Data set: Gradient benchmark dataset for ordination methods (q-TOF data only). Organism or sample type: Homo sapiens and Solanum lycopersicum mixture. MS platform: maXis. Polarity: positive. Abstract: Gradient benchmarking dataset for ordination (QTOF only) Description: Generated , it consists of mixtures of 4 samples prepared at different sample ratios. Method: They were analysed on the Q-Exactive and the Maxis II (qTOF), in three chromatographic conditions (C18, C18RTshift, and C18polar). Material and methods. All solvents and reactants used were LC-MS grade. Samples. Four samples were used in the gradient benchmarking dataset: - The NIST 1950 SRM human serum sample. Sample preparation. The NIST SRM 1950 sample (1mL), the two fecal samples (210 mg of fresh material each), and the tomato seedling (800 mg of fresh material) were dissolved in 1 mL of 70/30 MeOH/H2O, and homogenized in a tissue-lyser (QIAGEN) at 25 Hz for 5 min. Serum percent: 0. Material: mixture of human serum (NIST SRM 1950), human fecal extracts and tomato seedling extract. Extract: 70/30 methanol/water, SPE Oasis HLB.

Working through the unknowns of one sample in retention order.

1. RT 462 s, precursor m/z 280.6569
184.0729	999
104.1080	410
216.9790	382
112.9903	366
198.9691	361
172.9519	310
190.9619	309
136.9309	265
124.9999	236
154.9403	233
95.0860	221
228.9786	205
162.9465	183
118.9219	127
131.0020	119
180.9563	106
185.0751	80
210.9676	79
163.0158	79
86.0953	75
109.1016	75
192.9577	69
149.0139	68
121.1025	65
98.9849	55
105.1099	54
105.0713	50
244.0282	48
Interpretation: Reads as inorganic or metal-containing ion. A better scan would help confirm this. (p = 0.76)

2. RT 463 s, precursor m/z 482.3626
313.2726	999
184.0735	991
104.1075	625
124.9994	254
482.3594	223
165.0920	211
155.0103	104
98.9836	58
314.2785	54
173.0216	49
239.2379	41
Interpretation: Peaks explained: 184.0735 C5H15NO4P+, 165.0920 C10H13O2+, 124.9994 C2H6O4P+, 104.1075 C5H14NO+. Composition C24H53NO6P+; not identified further. (p = 1.00)

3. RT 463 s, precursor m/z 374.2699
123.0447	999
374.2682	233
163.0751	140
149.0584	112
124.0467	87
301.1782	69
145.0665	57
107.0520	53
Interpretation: Tentative composition C23H36NO3+. A better scan would help confirm this. (p = 0.84)

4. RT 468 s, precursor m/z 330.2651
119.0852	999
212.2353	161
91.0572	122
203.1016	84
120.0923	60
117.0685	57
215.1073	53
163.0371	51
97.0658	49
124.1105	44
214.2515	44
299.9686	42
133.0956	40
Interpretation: Small ions: 119.0852 C9H11+. Tentative formulas, best first: C18H36NO4+ (score 0.10, explains 25%).

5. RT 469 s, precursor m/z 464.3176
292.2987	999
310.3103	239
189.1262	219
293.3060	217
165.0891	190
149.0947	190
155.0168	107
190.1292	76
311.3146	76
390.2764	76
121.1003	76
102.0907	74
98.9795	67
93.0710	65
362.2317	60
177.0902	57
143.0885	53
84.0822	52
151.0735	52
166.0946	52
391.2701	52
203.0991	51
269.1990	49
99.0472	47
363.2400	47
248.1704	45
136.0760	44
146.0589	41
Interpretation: Composition C23H47NO6P+; not identified further. A better scan would help confirm this.

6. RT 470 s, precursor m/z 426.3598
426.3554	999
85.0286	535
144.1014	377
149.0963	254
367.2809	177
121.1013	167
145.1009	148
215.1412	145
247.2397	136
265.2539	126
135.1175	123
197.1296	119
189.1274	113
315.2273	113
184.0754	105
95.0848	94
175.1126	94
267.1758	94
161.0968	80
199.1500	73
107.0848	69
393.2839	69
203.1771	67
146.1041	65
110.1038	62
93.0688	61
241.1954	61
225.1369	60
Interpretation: Tentative composition C25H48NO4+. (p = 0.56)

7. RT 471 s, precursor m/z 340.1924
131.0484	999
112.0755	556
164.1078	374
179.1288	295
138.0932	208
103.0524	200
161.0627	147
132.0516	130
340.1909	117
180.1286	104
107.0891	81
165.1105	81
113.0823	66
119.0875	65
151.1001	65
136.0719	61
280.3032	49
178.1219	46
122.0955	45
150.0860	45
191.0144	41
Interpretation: Composition C21H26NO3+; not identified further. Class: Benzodioxoles. A better scan would help confirm this. (p = 0.97)

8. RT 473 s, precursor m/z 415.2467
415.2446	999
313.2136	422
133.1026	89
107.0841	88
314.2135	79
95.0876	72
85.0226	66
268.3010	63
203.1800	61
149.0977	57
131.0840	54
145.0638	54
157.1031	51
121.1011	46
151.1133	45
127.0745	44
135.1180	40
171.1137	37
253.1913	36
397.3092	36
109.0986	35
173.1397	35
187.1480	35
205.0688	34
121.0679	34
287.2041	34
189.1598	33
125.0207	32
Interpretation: Fragments: 313.2136 C19H30NaO2+, 203.1800 C15H23+, 145.0638 C10H9O+, 121.1011 C9H13+. Tentative composition C23H36NaO5+. (p = 0.54)

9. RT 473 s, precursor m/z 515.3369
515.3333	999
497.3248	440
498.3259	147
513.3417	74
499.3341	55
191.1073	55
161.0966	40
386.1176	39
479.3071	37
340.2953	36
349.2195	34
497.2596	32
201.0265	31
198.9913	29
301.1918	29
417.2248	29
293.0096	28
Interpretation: Precursor loses H2O to 497.3248. Peaks explained: 497.3248 C29H46NaO5+, 417.2248 C22H34NaO6+, 191.1073 C12H15O2+, 161.0966 C11H13O+. Tentative composition C29H48NaO6+. Class: Steroids and steroid derivatives. (p = 0.81)

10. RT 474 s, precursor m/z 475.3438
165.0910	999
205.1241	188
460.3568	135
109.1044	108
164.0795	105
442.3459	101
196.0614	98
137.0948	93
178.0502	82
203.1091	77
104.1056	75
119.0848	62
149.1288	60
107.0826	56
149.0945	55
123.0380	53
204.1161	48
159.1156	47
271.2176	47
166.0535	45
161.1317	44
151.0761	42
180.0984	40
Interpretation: Tentative composition C29H47O5+. (p = 0.90)

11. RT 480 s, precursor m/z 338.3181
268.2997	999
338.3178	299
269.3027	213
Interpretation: Tentative formulas, best first: C20H40N3O+ (score 0.26, explains 38%).

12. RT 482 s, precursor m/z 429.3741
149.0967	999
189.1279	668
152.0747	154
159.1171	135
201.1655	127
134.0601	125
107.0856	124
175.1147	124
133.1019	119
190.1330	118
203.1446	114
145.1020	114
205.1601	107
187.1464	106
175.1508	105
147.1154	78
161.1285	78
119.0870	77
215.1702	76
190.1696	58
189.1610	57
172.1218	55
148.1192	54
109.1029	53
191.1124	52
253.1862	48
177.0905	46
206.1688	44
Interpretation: Composition C29H49O2+; not identified further. A better scan would help confirm this. (p = 0.90)

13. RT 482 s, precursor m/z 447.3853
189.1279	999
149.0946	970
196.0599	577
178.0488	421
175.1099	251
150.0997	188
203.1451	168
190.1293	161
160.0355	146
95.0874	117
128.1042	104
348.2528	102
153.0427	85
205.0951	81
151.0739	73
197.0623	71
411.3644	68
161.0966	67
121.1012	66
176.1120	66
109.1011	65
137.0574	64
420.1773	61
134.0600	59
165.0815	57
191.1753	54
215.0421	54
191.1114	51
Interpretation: Fragment formulas: 189.1279 C13H17O+, 161.0966 C11H13O+, 121.1012 C9H13+, 109.1011 C8H13+. Tentative composition C29H51O3+. Much of the strong signal is not assigned to this ion.

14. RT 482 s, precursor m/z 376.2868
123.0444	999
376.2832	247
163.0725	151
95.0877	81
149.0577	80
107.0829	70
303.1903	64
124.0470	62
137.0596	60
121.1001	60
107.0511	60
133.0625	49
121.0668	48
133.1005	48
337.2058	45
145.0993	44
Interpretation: Small ions: 123.0444 C7H7O2+. Tentative formulas, best first: C23H38NO3+ (score 0.24, explains 26%).

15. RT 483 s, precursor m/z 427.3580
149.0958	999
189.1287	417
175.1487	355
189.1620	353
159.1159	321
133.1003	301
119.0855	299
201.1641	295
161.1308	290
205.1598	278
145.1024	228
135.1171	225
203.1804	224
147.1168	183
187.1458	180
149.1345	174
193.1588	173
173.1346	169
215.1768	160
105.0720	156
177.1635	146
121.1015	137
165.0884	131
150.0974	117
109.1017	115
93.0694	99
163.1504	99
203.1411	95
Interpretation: C29H47O2+; most likely C29H46O2 as [M+H]+. No structure assigned. A better scan would help confirm this. (p = 0.71).
Ranked candidates for C29H46O2 [M+H]+: Cholesta-3,5-dien-3-ol acetate, CC(=O)OC1=CC2=CCC3C(CCC4(C)C(C(C)CCCC(C)C)CCC34)C2(C)CC1: 0.19; CC(=O)OC1CCC2(C)C(=CCC3C2CCC2(C)C(C(C)C=CCC(C)C)CCC32)C1: 0.06; something else: 0.75

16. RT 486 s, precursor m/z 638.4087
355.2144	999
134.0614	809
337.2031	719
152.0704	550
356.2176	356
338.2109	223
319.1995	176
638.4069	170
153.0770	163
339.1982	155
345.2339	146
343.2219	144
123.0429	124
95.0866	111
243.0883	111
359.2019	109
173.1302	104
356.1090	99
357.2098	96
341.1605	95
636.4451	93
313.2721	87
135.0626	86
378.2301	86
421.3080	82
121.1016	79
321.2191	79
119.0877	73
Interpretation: Tentative composition C38H56NO7+. A better scan would help confirm this. (p = 0.78).
Ranked candidates for C38H55NO7 [M+H]+: CNc1ccccc1C(=O)OC1CC2(C)C(O)CC3(C)C(C(=O)CC4C5(C)CCC(O)C(C)(CO)C5CCC43C)C2CC1(C)C=O: 0.11; CNc1ccccc1C(=O)OC1CC2(C)C(O)CC3(C)C4(C)CCC5C(C)(CO)C(O)CCC5(C)C4CC4OC43C2CC1(C)C=O: 0.07; something else: 0.82

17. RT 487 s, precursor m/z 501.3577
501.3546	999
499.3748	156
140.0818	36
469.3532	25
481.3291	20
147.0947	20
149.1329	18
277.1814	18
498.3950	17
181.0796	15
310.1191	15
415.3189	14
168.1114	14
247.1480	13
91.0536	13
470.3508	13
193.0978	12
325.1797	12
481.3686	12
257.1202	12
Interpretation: Tentative composition C29H50NaO5+. Another ion of the same compound would help confirm this.

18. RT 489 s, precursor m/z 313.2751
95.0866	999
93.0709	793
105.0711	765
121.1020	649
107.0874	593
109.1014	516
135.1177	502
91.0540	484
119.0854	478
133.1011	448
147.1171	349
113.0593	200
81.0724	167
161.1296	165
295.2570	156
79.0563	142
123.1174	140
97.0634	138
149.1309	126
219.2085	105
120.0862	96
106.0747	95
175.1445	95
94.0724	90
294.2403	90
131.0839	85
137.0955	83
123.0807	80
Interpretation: Composition C19H37O3+; not identified further. A better scan would help confirm this.

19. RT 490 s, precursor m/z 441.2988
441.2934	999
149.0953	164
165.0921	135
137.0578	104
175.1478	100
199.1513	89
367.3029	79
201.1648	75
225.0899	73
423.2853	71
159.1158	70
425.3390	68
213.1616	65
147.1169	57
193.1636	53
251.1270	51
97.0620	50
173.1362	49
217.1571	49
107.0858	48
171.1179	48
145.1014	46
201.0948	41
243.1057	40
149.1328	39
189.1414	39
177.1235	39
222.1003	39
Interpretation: Precursor loses H2O to 423.2853. Small ions: 149.1328 C11H17+, 147.1169 C11H15+, 145.1014 C11H13+, 107.0858 C8H11+.
